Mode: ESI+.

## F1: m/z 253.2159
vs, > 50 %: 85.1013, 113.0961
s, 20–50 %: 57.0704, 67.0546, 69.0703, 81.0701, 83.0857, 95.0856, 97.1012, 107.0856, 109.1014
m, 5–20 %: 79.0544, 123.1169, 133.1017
[M+H-H2O]+ of C16H30O3; best candidate, uncertain: 10-keto palmitic acid, CCCCCCC(=O)CCCCCCCCC(=O)O. Likely class: Fatty Acyls. Estimated probability 0.58. Elutes at 384 s.
Peaks: 57.0704 C4H9+; 67.0546 C5H7+; 69.0703 C5H9+; 79.0544 C6H7+; 81.0701 C6H9+; 83.0857 C6H11+; 85.1013 C6H13+; 95.0856 C7H11+; 97.1012 C7H13+; 107.0856 C8H11+; 109.1014 C8H13+; 113.0961 C7H13O+; 123.1169 C9H15+; 133.1017 C10H13+
Ranked candidates for C16H30O3 [M+H-H2O]+: 10-keto palmitic acid, CCCCCCC(=O)CCCCCCCCC(=O)O: 58%; something else: 42%

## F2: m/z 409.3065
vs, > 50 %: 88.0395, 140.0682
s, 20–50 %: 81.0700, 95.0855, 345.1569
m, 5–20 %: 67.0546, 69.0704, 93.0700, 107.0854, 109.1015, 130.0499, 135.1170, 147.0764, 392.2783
Ion formula probably C23H41N2O4+. Estimated probability 0.70. Elutes at 384 s.
Peaks: 67.0546 C5H7+; 69.0704 C5H9+; 81.0700 C6H9+; 88.0395 C3H6NO2+; 93.0700 C7H9+; 95.0855 C7H11+; 107.0854 C8H11+; 109.1015 C8H13+; 130.0499 C5H8NO3+; 135.1170 C10H15+; 147.0764 C5H11N2O3+; 392.2783 C23H38NO4+ (NH3 lost)

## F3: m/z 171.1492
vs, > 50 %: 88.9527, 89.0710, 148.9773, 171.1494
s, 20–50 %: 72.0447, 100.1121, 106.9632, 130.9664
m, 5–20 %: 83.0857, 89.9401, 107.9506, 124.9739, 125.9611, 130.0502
Likely formula C9H18N2O ([M+H]+, ion C9H19N2O+). Much of the strong signal is not assigned to this ion. Elutes at 385 s.

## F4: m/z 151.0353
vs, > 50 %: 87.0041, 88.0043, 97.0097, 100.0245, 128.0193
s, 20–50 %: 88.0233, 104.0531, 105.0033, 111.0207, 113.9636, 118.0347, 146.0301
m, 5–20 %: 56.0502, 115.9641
Formula: undetermined. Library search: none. Elutes at 386 s.

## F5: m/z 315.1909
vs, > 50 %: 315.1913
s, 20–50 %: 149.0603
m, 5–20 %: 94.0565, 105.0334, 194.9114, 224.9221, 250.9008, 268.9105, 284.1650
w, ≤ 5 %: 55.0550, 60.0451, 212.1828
By mass alone: 60.0451 C2H6NO+, 55.0550 C4H7+. Formula: undetermined. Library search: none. Elutes at 386 s.

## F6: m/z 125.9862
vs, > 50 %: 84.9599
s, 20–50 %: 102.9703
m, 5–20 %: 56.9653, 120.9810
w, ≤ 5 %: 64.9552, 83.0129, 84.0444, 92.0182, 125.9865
Likely calcium adduct ion: CaC3H4NO2+. Estimated probability 0.65. Elutes at 387 s.

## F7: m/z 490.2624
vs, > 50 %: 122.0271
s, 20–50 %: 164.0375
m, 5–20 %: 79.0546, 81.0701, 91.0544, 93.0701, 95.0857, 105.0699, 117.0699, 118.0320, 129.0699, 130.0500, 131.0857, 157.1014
Ranked ion formulas (unconfirmed): C27H40NO5S+ 0.82. If C27H40NO5S+: assigned ions: 164.0375 C5H10NO3S+, 157.1014 C12H13+, 131.0857 C10H11+, 130.0500 C5H8NO3+, 129.0699 C10H9+, 122.0271 C3H8NO2S+, 118.0320 C4H8NOS+, 117.0699 C9H9+, 105.0699 C8H9+, 95.0857 C7H11+, 93.0701 C7H9+, 91.0544 C7H7+, 81.0701 C6H9+, 79.0546 C6H7+. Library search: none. Elutes at 388 s.

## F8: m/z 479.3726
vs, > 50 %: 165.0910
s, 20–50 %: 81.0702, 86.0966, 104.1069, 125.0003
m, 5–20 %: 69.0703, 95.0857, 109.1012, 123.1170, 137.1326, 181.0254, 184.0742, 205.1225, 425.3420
By mass alone: 137.1326 C10H17+, 123.1170 C9H15+, 109.1012 C8H13+, 104.1069 C5H14NO+, 95.0857 C7H11+, 86.0966 C5H12N+, 81.0702 C6H9+, 69.0703 C5H9+. Formula: undetermined. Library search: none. Elutes at 389 s.
